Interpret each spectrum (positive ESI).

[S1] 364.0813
55.9350/1572; 70.0655/3759; 72.9376/1122; 84.0810/729; 86.0969/1217; 90.9479/1196;
120.0807/858; 129.1025/713; 142.9795/1660; 155.9863/1033; 156.9587/864; 156.9951/2871;
158.0027/6454; 163.0067/806; 171.9818/3484; 176.0133/1996; 183.9820/969; 184.9904/817;
189.9925/1592; 191.0010/1214; 192.0070/713; 194.0239/8905; 204.0080/1074; 209.0112/782;
211.0050/3908; 222.0185/2751; 226.0652/8305; 229.0159/1488; 254.0602/1308; 262.0866/9999 (C17H12NO2+ (C3H2O4 lost));
272.0708/5278 (C18H10NO2+ (C2H4O4 lost)); 277.0750/798; 290.0815/9926 (C18H12NO3+ (C2H2O3 lost)); 305.0692/738; 318.0762/1566 (C19H12NO4+ (CH2O2 lost)); 323.0789/727
Interpretation: Best ion formula, uncertain: C20H14NO6+. RT = 198 s

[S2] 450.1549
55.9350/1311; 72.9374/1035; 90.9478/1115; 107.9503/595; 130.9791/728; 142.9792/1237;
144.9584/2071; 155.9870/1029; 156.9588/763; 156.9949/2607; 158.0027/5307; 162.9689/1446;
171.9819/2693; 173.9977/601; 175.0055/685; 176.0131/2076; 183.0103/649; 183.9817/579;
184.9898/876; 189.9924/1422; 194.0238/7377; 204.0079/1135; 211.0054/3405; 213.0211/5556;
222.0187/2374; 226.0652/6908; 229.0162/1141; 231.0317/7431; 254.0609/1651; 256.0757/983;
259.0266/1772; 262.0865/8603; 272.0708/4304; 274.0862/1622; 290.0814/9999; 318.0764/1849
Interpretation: Formula candidates: C17H28N3O9S+, score 0.10. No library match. RT = 199 s

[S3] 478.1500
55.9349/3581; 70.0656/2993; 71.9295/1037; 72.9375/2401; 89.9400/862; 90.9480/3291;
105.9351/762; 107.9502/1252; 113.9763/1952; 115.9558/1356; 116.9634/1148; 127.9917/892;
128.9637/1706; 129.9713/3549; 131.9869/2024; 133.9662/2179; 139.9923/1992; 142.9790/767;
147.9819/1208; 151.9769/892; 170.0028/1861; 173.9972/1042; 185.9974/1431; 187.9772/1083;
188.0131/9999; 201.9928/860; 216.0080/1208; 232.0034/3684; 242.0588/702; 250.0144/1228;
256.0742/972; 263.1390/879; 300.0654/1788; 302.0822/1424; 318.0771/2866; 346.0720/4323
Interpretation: Small ions: 70.0656 C4H8N+. Possible markers: 70.0656 (proline immonium). Formula candidates: C18H28N3O10S+, score 0.11. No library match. RT = 198 s

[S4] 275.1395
98.0602/447 (C5H8NO+ (C10H11NO2 lost)); 118.0651/345; 132.0809/2619 (C9H10N+ (C6H9NO3 lost)); 144.0658/713 (C6H10NO3+ (C9H9N lost)); 144.0810/703 (C10H10N+ (C5H9NO3 lost)); 146.0602/4213 (C9H8NO+ (C6H11NO2 lost));
158.0840/395; 188.0708/9999 (C11H10NO2+ (C4H9NO lost)); 229.1339/761 (C14H17N2O+ (CH2O2 lost)); 257.1292/334; 275.1393/1111 (precursor)
Interpretation: Tentatively 3-(1H-indol-3-yl)-2-(2-methylpropanamido)propanoic acid, CC(C)C(=O)NC(Cc1c[nH]c2ccccc12)C(=O)O or a related isomer (C15H18N2O3, [M+H]+). Likely class: Indoles and derivatives. RT = 188 s

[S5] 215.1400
55.0549/244; 56.0501/353 (C3H6N+ (C7H13NO3 lost)); 61.0402/2954; 67.0546/569 (C5H7+ (C5H12N2O3 lost)); 70.0291/304 (C3H4NO+ (C7H15NO2 lost)); 71.0131/856 (C3H3O2+ (C7H16N2O lost));
71.0495/320 (C4H7O+ (C6H12N2O2 lost)); 81.0336/192; 83.0858/355 (C6H11+ (C4H8N2O3 lost)); 85.0397/1059 (C3H5N2O+ (C7H14O2 lost)); 85.0653/197; 87.0555/247;
93.0700/383 (C7H9+ (C3H10N2O3 lost)); 95.0493/274 (C6H7O+ (C4H12N2O2 lost)); 95.0857/1983 (C7H11+ (C3H8N2O3 lost)); 99.0443/751 (C5H7O2+ (C5H12N2O lost)); 109.1014/756 (C8H13+ (C2H6N2O3 lost)); 113.0598/295 (C6H9O2+ (C4H10N2O lost));
119.0854/276 (C9H11+ (CH8N2O3 lost)); 126.1280/392 (C8H16N+ (C2H3NO3 lost)); 137.0964/272 (C9H13O+ (CH6N2O2 lost)); 154.1228/2157 (C9H16NO+ (CH3NO2 lost)); 155.1069/6230 (C9H15O2+ (CH4N2O lost)); 169.0854/248;
215.1396/9999 (precursor)
Interpretation: Tentatively Dethiobiotin, CC1NC(=O)NC1CCCCCC(=O)O (C10H18N2O3, [M+H]+). RT = 184 s.
Structure candidates for C10H18N2O3 [M+H]+, most likely first: Dethiobiotin, CC1NC(=O)NC1CCCCCC(=O)O, p=59% | something else, p=41%

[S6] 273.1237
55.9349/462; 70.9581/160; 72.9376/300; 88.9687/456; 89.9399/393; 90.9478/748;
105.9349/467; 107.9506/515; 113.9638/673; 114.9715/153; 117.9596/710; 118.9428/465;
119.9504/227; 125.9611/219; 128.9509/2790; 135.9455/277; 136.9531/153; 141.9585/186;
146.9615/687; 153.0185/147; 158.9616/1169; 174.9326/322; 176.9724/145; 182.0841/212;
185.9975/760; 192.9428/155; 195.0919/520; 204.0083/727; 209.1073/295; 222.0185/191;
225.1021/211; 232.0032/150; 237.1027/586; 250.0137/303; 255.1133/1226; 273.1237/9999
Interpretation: Losses from the precursor: H2O to 255.1133, 2 H2O to 237.1027, CH2O2 + H2O to 209.1073. Formula: undetermined. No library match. RT = 193 s

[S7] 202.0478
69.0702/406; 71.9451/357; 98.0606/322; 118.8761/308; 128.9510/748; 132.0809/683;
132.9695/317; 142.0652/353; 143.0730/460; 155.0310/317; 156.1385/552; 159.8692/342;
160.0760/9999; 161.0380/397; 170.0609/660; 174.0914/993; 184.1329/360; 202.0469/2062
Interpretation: Formula: undetermined. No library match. RT = 190 s

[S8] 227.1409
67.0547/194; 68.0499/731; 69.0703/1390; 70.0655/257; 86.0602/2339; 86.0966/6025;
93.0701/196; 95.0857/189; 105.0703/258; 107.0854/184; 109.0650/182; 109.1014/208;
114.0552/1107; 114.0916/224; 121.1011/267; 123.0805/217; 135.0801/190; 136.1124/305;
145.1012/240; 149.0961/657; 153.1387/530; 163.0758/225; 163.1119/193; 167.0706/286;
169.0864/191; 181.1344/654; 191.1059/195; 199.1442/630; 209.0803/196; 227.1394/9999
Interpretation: Losses from the precursor: CH2O2 to 181.1344. Small ions: 153.1387 C9H17N2+, 149.0961 C10H13O+, 136.1124 C9H14N+, 114.0552 C5H8NO2+, 86.0966 C5H12N+, 86.0602 C4H8NO+, 69.0703 C5H9+, 68.0499 C4H6N+. Possible markers: 86.0966 (leucine or isoleucine immonium). Formula: undetermined. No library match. RT = 198 s

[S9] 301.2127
124.1122/463 (C8H14N+ (C7H15NO4 lost)); 142.1228/9999 (C8H16NO+ (C7H13NO3 lost)); 211.0866/748; 283.1080/756; 301.2126/1546 (precursor)
Interpretation: Likely formula C15H28N2O4 ([M+H]+, ion C15H29N2O4+). Likely class: Carboxylic acids and derivatives. RT = 186 s

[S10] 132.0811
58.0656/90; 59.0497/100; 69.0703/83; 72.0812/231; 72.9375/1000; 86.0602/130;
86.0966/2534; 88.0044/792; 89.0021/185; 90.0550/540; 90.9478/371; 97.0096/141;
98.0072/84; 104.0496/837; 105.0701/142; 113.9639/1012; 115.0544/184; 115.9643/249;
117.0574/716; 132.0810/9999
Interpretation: The ion is C9H10N+. May be an in-source fragment. RT = 195 s

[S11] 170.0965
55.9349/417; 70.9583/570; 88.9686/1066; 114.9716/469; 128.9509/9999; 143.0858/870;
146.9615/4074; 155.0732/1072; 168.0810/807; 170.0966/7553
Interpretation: Best ion formula, uncertain: C12H12N+. Much of the strong signal is not assigned to this ion. RT = 185 s

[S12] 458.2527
60.0562/603; 70.0655/9999 (C4H8N+); 72.0810/503 (C4H10N+); 86.0967/1211 (C5H12N+); 98.0604/539 (C5H8NO+); 112.0872/3020 (C5H10N3+);
115.0866/659 (C5H11N2O+); 120.0811/480 (C8H10N+); 127.0868/2331 (C6H11N2O+); 129.1028/380; 140.0822/929 (C6H10N3O+); 154.0982/923 (C7H12N3O+);
155.0816/2268 (C7H11N2O2+); 157.1087/2842 (C6H13N4O+); 169.1084/6406 (C7H13N4O+); 197.1038/3464 (C8H13N4O2+); 217.1339/1202 (C13H17N2O+); 310.2018/441;
311.1846/763; 413.2298/1200 (C21H29N6O3+ (CH3NO lost)); 430.2566/8832 (C21H32N7O3+ (CO lost)); 441.6879/399; 458.2518/8407 (precursor)
Interpretation: Best ion formula, uncertain: C22H32N7O4+. Likely class: Carboxylic acids and derivatives. RT = 188 s.
Structure candidates for C22H31N7O4 [M+H]+, most likely first: N=C(N)NCCCC1NC(=O)CNC(=O)C2CCCN2C(=O)C(Cc2ccccc2)NC1=O (in silico), p=8% | N=C(N)NCCCC1NC(=O)C(Cc2ccccc2)NC(=O)C2CCCN2C(=O)CNC1=O (in silico), p=4% | something else, p=88%

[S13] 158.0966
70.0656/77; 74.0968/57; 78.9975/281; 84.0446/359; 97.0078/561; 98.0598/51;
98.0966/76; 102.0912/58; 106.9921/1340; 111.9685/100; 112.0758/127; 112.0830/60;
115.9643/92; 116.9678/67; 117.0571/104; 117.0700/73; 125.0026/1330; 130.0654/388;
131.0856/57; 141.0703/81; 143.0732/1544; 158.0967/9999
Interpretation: The ion is C11H12N+. May be an in-source fragment. RT = 184 s

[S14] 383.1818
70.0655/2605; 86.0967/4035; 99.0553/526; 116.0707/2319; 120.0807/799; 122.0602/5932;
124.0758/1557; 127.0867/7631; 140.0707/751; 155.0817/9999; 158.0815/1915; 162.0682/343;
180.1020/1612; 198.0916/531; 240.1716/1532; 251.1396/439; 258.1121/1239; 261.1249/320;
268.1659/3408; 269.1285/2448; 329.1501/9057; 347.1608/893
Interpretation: Losses from the precursor: 3 H2O to 329.1501, C8H13NO5 to 180.1020. Formula candidates: C18H27N2O7+, score 0.63. Assuming C18H27N2O7+: main product ions: 347.1608 C18H23N2O5+, 329.1501 C18H21N2O4+, 269.1285 C16H17N2O2+, 258.1121 C15H16NO3+, 251.1396 C13H19N2O3+, 198.0916 C13H12NO+, 180.1020 C10H14NO2+, 158.0815 C7H12NO3+, 155.0817 C7H11N2O2+, 140.0707 C7H10NO2+, 127.0867 C6H11N2O+, 124.0758 C7H10NO+, 122.0602 C7H8NO+, 120.0807 C8H10N+, 116.0707 C5H10NO2+, 99.0553 C4H7N2O+, 86.0967 C5H12N+, 70.0655 C4H8N+. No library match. RT = 192 s

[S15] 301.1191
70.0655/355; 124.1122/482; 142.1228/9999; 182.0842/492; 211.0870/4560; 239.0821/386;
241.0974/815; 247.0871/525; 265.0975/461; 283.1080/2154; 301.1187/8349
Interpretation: Likely formula C16H16N2O4 ([M+H]+, ion C16H17N2O4+). RT = 185 s

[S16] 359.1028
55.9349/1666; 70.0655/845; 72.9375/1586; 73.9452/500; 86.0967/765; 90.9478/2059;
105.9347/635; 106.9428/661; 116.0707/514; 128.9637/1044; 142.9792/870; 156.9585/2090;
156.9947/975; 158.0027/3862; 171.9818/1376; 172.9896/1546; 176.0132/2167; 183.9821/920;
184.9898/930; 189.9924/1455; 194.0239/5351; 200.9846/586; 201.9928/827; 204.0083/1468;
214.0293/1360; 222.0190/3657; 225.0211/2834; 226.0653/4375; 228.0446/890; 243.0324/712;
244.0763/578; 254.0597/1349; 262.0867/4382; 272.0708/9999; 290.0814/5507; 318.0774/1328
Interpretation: Likely iron adduct ion: FeC14H25NO6+. RT = 191 s

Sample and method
Instrument: Q Exactive
Method: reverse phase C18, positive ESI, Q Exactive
Material: Burger
Extract: methanol-water 1:1
Data set: Burger ingredients common human diet
Tags: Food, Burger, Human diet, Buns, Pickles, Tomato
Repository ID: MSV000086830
